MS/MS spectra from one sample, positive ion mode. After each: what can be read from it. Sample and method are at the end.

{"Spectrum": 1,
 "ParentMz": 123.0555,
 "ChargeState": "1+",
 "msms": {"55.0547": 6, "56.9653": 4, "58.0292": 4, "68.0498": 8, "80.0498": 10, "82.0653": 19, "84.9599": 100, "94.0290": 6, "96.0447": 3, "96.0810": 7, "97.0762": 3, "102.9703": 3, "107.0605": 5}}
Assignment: Best ion formula, uncertain: C6H7N2O+. Much of the strong signal is not assigned to this ion. RT 0.8 min.

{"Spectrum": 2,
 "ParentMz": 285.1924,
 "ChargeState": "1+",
 "msms": {"70.0655": [65, "C4H8N+"], "72.0812": [59, "C4H10N+"], "74.0966": [6, "C4H12N+"], "84.0444": [5, "C4H6NO+"], "84.0809": [11, "C5H10N+"], "86.0601": [9, "C4H8NO+ (C9H17N3O2 lost)"], "86.0965": [17, "C5H12N+ (C8H13N3O3 lost)"], "98.0603": [13, "C5H8NO+ (C8H17N3O2 lost)"], "100.0760": [4, "C5H10NO+ (C8H15N3O2 lost)"], "112.0757": [7, "C6H10NO+ (C7H15N3O2 lost)"], "115.0869": [100, "C5H11N2O+ (C8H14N2O2 lost)"], "126.0553": [20, "C6H8NO2+ (C7H17N3O lost)"], "127.0867": [12, "C6H11N2O+ (C7H14N2O2 lost)"], "129.1024": [32, "C6H13N2O+ (C7H12N2O2 lost)"], "140.0708": [10, "C7H10NO2+ (C6H15N3O lost)"], "143.0824": [4, "C6H11N2O2+ (C7H14N2O lost)"], "143.1182": [5, "C7H15N2O+ (C6H10N2O2 lost)"], "155.0815": [11, "C7H11N2O2+ (C6H14N2O lost)"], "163.0757": [6, "C10H11O2+ (C3H14N4O lost)"], "169.0607": [7, "C7H9N2O3+ (C6H16N2 lost)"], "169.0977": [7, "C8H13N2O2+ (C5H12N2O lost)"], "173.0918": [5, "C7H13N2O3+ (C6H12N2 lost)"], "183.1137": [7, "C9H15N2O2+ (C4H10N2O lost)"], "183.1496": [8, "C10H19N2O+ (C3H6N2O2 lost)"], "195.1132": [7, "C10H15N2O2+ (C3H10N2O lost)"], "223.1070": 6, "239.1013": 5, "240.1346": [20, "C11H18N3O3+ (C2H7N lost)"]}}
Assignment: Ion C13H25N4O3+, likely [M+H]+ of C13H24N4O3; structure open. A better scan would help confirm this. RT 0.8 min.

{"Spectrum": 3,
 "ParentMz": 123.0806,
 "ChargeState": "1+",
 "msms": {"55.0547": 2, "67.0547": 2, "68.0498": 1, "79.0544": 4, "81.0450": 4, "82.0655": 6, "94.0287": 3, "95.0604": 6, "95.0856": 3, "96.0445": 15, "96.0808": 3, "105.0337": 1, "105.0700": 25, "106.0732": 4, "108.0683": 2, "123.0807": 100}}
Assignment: Ion C8H11O+, likely [M+H]+ of C8H10O; structure open. RT 0.8 min.

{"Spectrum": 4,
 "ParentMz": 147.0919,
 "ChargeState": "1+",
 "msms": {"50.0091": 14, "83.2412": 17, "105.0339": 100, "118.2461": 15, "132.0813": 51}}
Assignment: Best ion formula, uncertain: C9H11N2+. A better scan would help confirm this. Much of the strong signal is not assigned to this ion. RT 0.8 min.

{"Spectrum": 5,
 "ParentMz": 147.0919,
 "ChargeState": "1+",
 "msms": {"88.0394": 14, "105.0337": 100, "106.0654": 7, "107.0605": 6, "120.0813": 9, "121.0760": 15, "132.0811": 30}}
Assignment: Best ion formula, uncertain: C9H11N2+. A better scan would help confirm this. Much of the strong signal is not assigned to this ion. RT 0.8 min.

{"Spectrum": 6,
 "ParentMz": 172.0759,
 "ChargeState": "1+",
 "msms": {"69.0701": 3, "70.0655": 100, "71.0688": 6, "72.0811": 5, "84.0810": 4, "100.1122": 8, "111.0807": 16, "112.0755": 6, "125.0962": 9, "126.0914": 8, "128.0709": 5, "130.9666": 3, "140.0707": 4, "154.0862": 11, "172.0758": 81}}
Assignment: Composition C11H10NO+; not identified further. Another ion of the same compound would help confirm this. RT 0.8 min.

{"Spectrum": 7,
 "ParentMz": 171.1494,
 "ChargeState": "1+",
 "msms": {"69.0702": 4, "70.0655": [100, "C4H8N+ (C5H11NO lost)"], "93.0699": 4, "100.1121": [6, "C6H14N+ (C3H5NO lost)"], "107.0857": 3, "111.0808": [11, "C7H11O+ (C2H8N2 lost)"], "112.0755": 4, "125.0964": [9, "C8H13O+ (CH6N2 lost)"], "126.0916": [8, "C7H12NO+ (C2H7N lost)"], "154.0863": 7, "171.1494": [48, "C9H19N2O+ (precursor)"]}}
Assignment: Ion C9H19N2O+, likely [M+H]+ of C9H18N2O; structure open. Likely class: Carboxylic acids and derivatives. RT 0.8 min.

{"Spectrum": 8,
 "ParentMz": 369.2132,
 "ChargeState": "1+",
 "msms": {"70.0655": [100, "C4H8N+"], "72.0811": [5, "C4H10N+"], "86.0603": [5, "C4H8NO+"], "86.0971": 3, "100.0759": 4, "115.0868": [11, "C5H11N2O+"], "116.0710": [24, "C5H10NO2+"], "127.0868": [9, "C6H11N2O+"], "129.1027": [10, "C6H13N2O+"], "155.0815": [7, "C7H11N2O2+"], "169.1338": [97, "C9H17N2O+"], "170.1375": 8, "173.0925": [48, "C7H13N2O3+ (C10H16N2O2 lost)"], "197.1291": [29, "C10H17N2O2+ (C7H12N2O3 lost)"], "209.0931": [6, "C10H13N2O3+ (C7H16N2O2 lost)"], "254.1502": [15, "C12H20N3O3+ (C5H9NO2 lost)"], "272.1629": 4, "282.1454": [5, "C13H20N3O4+ (C4H9NO lost)"]}}
Assignment: [M+H]+ of C17H28N4O5; probably Pro-Val-Gly-Pro, CC(C)C(NC(=O)C1CCCN1)C(=O)NCC(=O)N1CCCC1C(=O)O or a near isomer. Likely class: Polypeptides. RT 0.8 min.
Possible structures for C17H28N4O5 [M+H]+ (probability): Pro-Val-Gly-Pro, CC(C)C(NC(=O)C1CCCN1)C(=O)NCC(=O)N1CCCC1C(=O)O 0.73; none of these 0.27

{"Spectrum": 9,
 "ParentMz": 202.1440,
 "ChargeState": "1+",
 "msms": {"81.0702": [12, "C6H9+ (C4H11NO3 lost)"], "86.0967": [12, "C5H12N+ (C5H8O3 lost)"], "95.0855": 4, "99.0807": [5, "C6H11O+ (C4H9NO2 lost)"], "109.0650": [100, "C7H9O+ (C3H11NO2 lost)"], "110.0682": 4, "111.0442": [8, "C6H7O2+ (C4H13NO lost)"], "123.0806": 27, "127.0751": [6, "C7H11O2+ (C3H9NO lost)"], "141.0913": [26, "C8H13O2+ (C2H7NO lost)"], "151.0759": 4, "169.0862": 72, "170.0896": 5, "187.0863": 7}}
Assignment: Best ion formula, uncertain: C10H20NO3+. This spectrum alone may not be enough to confirm it. RT 0.8 min.

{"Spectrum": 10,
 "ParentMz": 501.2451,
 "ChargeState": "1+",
 "msms": {"60.0562": 15, "70.0655": [100, "C4H8N+"], "71.0496": [5, "C4H7O+"], "86.0965": [15, "C5H12N+"], "88.0760": [7, "C4H10NO+"], "98.0595": [5, "C5H8NO+"], "104.8719": 6, "107.0841": 5, "112.0871": [21, "C5H10N3+"], "115.0869": [11, "C5H11N2O+"], "129.1023": [5, "C6H13N2O+"], "134.0968": [5, "C9H12N+"], "136.0760": [16, "C8H10NO+"], "140.0827": [13, "C6H10N3O+"], "155.0822": [5, "C7H11N2O2+"], "157.1081": [25, "C6H13N4O+"], "233.1289": [12, "C13H17N2O2+"], "247.9530": 6, "275.1500": 40, "292.1770": 13, "296.1235": 9, "320.1733": [6, "C15H22N5O3+ (C9H11NO3 lost)"], "321.1556": [18, "C15H21N4O4+ (C9H12N2O2 lost)"], "338.1836": [39, "C15H24N5O4+ (C9H9NO2 lost)"], "501.2444": [10, "C24H33N6O6+ (precursor)"]}}
Assignment: Tentatively Arg-Tyr-Tyr, NC(N)=NCCCC(N)C(=O)NC(Cc1ccc(O)cc1)C(=O)NC(Cc1ccc(O)cc1)C(=O)O or a related isomer (C24H32N6O6, [M+H]+). RT 0.8 min.
Possible structures for C24H32N6O6 [M+H]+ (probability): Arg-Tyr-Tyr, NC(N)=NCCCC(N)C(=O)NC(Cc1ccc(O)cc1)C(=O)NC(Cc1ccc(O)cc1)C(=O)O 0.53; none of these 0.47

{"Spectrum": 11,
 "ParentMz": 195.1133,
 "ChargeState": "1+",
 "msms": {"70.0655": [69, "C4H8N+ (C6H7NO2 lost)"], "71.0689": 20, "84.0812": [15, "C5H10N+ (C5H5NO2 lost)"], "86.0605": [9, "C4H8NO+ (C6H7NO lost)"], "98.0602": [29, "C5H8NO+ (C5H7NO lost)"], "99.0920": [10, "C5H11N2+ (C5H4O2 lost)"], "110.0606": [11, "C6H8NO+ (C4H7NO lost)"], "112.0761": [11, "C6H10NO+ (C4H5NO lost)"], "123.0809": 8, "124.0764": [9, "C7H10NO+ (C3H5NO lost)"], "124.1129": [10, "C8H14N+ (C2HNO2 lost)"], "127.0872": [9, "C6H11N2O+ (C4H4O lost)"], "137.0715": [11, "C7H9N2O+ (C3H6O lost)"], "138.0556": [10, "C7H8NO2+ (C3H7N lost)"], "138.0921": [15, "C8H12NO+ (C2H3NO lost)"], "151.0872": [13, "C8H11N2O+ (C2H4O lost)"], "151.1234": [9, "C9H15N2+ (CO2 lost)"], "152.0718": [9, "C8H10NO2+ (C2H5N lost)"], "152.1073": [100, "C9H14NO+ (HNCO lost)"], "153.1024": [9, "C8H13N2O+ (C2H2O lost)"], "155.0822": [20, "C7H11N2O2+ (C3H4 lost)"], "166.0874": [15, "C9H12NO2+ (CH3N lost)"], "178.0872": [11, "C10H12NO2+ (NH3 lost)"], "179.0822": [24, "C9H11N2O2+ (CH4 lost)"], "179.1189": 27, "180.0674": 8, "180.1023": 13, "180.1147": 11}}
Assignment: Best ion formula, uncertain: C10H15N2O2+. RT 0.9 min.
Possible structures for C10H14N2O2 [M+H]+ (probability): O=C1C2CCCN2C(=O)C2CCCN12 0.14; none of these 0.86

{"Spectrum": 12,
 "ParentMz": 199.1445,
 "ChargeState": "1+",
 "msms": {"59.0496": [3, "C3H7O+ (C7H12N2O lost)"], "70.0656": [14, "C4H8N+ (C6H11NO2 lost)"], "72.0812": [18, "C4H10N+ (C6H9NO2 lost)"], "74.0970": [4, "C4H12N+ (C6H7NO2 lost)"], "84.0810": [7, "C5H10N+ (C5H9NO2 lost)"], "86.0601": [5, "C4H8NO+ (C6H11NO lost)"], "86.0966": [8, "C5H12N+ (C5H7NO2 lost)"], "112.0759": [6, "C6H10NO+ (C4H9NO lost)"], "115.0869": [4, "C5H11N2O+ (C5H8O lost)"], "123.0810": 5, "125.0712": [7, "C6H9N2O+ (C4H10O lost)"], "126.0552": [12, "C6H8NO2+ (C4H11N lost)"], "127.0868": [4, "C6H11N2O+ (C4H8O lost)"], "128.9512": 8, "129.1031": [10, "C6H13N2O+ (C4H6O lost)"], "130.9673": 13, "139.0870": [6, "C7H11N2O+ (C3H8O lost)"], "140.0714": [10, "C7H10NO2+ (C3H9N lost)"], "148.9774": 9, "149.0716": 7, "154.0865": [10, "C8H12NO2+ (C2H7N lost)"], "155.0820": [4, "C7H11N2O2+ (C3H8 lost)"], "157.0978": [4, "C7H13N2O2+ (C3H6 lost)"], "167.0816": 37, "167.1186": [6, "C9H15N2O+ (CH4O lost)"], "181.0978": 10, "181.1337": [14, "C10H17N2O+ (H2O lost)"], "199.1447": [100, "C10H19N2O2+ (precursor)"]}}
Assignment: Best ion formula, uncertain: C10H19N2O2+. RT 0.9 min.

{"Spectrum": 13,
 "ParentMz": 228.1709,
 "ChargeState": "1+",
 "msms": {"70.0656": [36, "C4H8N+ (C7H14N2O2 lost)"], "72.0811": [25, "C4H10N+ (C7H12N2O2 lost)"], "84.0444": [15, "C4H6NO+ (C7H16N2O lost)"], "84.0809": [14, "C5H10N+ (C6H12N2O2 lost)"], "86.0601": [6, "C4H8NO+ (C7H14N2O lost)"], "86.0966": [11, "C5H12N+ (C6H10N2O2 lost)"], "101.0598": [6, "C5H9O2+ (C6H13N3 lost)"], "108.0445": [6, "C6H6NO+ (C5H16N2O lost)"], "109.0649": [6, "C7H9O+ (C4H13N3O lost)"], "112.0759": [8, "C6H10NO+ (C5H12N2O lost)"], "115.0869": [35, "C5H11N2O+ (C6H11NO lost)"], "116.0708": [7, "C5H10NO2+ (C6H12N2 lost)"], "123.0806": 12, "126.0916": [7, "C7H12NO+ (C4H10N2O lost)"], "129.1024": [15, "C6H13N2O+ (C5H9NO lost)"], "140.0709": [7, "C7H10NO2+ (C4H12N2 lost)"], "141.1025": [17, "C7H13N2O+ (C4H9NO lost)"], "149.0600": 8, "153.1026": [12, "C8H13N2O+ (C3H9NO lost)"], "165.1026": [7, "C9H13N2O+ (C2H9NO lost)"], "166.0869": 8, "168.1135": [5, "C8H14N3O+ (C3H8O lost)"], "183.1132": [100, "C9H15N2O2+ (C2H7N lost)"], "184.1163": 6, "196.1082": 14, "210.1245": 6, "211.1079": 16, "228.1712": [14, "C11H22N3O2+ (precursor)"]}}
Assignment: Best ion formula, uncertain: C11H22N3O2+. RT 0.9 min.

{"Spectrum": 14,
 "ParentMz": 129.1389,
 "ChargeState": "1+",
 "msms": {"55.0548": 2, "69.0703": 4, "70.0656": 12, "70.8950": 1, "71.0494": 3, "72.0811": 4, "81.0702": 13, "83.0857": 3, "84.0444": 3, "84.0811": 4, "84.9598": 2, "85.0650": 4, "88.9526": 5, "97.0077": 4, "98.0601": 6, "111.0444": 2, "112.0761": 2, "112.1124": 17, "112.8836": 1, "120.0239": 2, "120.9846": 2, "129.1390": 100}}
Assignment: Ion C7H17N2+, likely [M+H]+ of C7H16N2; structure open. RT 0.9 min.

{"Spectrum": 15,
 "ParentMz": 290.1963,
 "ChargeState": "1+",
 "msms": {"65.0452": 5, "65.0490": 5, "70.0655": 19, "72.0811": 11, "73.9957": 6, "74.0966": 7, "81.8983": 5, "86.0964": 6, "101.0599": [14, "C5H9O2+ (C9H19NO3 lost)"], "109.0653": [15, "C7H9O+ (C7H19NO4 lost)"], "111.0440": [8, "C6H7O2+ (C8H21NO3 lost)"], "121.1020": [7, "C9H13+ (C5H15NO5 lost)"], "123.0808": 12, "127.0760": [35, "C7H11O2+ (C7H17NO3 lost)"], "139.1118": [15, "C9H15O+ (C5H13NO4 lost)"], "167.1069": 18, "169.0861": 100, "185.1188": 6, "227.1281": [17, "C12H19O4+ (C2H9NO lost)"], "258.1211": 6, "267.7675": 5}}
Assignment: Best ion formula, uncertain: C14H28NO5+. RT 0.9 min.

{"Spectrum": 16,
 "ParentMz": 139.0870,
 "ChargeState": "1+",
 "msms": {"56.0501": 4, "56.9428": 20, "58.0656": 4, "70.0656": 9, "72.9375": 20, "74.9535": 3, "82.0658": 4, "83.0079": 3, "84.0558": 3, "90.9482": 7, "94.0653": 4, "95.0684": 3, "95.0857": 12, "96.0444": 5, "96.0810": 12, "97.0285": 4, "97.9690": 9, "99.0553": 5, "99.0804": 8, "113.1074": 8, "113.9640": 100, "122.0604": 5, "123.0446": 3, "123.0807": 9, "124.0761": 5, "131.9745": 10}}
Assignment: Best ion formula, uncertain: C7H11N2O+. Much of the strong signal is not assigned to this ion. RT 0.9 min.

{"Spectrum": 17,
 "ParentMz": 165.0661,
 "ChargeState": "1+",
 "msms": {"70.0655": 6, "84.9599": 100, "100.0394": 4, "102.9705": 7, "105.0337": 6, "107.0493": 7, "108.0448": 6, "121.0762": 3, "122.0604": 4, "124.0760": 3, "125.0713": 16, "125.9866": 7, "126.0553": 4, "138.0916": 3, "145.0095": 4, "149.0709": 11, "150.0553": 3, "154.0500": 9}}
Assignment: Composition C8H9N2O2+; not identified further. A better scan would help confirm this. Much of the strong signal is not assigned to this ion. RT 0.9 min.

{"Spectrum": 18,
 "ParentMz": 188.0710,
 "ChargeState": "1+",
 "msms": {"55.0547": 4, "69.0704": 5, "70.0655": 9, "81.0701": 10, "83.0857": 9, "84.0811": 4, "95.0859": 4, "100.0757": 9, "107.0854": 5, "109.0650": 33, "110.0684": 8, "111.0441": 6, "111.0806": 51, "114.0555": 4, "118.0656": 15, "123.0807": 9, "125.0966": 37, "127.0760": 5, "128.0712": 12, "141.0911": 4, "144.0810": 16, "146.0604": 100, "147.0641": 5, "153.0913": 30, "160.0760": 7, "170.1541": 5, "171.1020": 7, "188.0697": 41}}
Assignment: Best ion formula, uncertain: C11H10NO2+. RT 0.9 min.

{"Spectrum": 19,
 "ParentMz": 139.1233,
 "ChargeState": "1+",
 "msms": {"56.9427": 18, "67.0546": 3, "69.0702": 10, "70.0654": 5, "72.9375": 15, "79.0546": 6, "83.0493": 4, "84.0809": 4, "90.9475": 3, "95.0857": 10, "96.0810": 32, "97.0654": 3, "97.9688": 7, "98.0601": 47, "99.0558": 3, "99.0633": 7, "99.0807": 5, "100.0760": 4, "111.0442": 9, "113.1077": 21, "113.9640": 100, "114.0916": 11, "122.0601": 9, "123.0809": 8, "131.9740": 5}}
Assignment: Best ion formula, uncertain: C8H15N2+. A better scan would help confirm this. Much of the strong signal is not assigned to this ion. RT 1.0 min.

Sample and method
Organism or sample type: Homo sapiens
Acquired on: Q Exactive
Material: tooth crown (enamel and dentin)
Treatment: peroxymonosulfate bleaching
Method: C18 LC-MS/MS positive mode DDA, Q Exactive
Dataset: phase 3 300 human teeth samples
